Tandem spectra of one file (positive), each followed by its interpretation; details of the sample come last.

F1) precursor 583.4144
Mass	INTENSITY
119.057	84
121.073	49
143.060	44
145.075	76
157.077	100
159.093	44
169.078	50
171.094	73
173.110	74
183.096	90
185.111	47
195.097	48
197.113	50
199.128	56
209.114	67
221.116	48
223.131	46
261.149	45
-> Fragments with one fitting formula: 143.060 C9H7N2+. Observed at 8.2 min.

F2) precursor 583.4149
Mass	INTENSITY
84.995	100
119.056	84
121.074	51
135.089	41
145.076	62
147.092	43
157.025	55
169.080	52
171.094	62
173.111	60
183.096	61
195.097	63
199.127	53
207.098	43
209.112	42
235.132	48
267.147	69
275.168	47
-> Fragments with one fitting formula: 145.076 C9H9N2+. Observed at 8.3 min.

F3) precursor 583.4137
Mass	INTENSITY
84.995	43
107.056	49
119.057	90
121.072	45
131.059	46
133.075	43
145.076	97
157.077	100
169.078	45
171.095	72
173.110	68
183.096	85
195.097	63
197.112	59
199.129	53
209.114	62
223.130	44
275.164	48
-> Fragments with one fitting formula: 145.076 C9H9N2+. Observed at 8.3 min.

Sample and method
Species: Lobophytum sp.
Instrument: maXis
Material: soft coral extract
Study: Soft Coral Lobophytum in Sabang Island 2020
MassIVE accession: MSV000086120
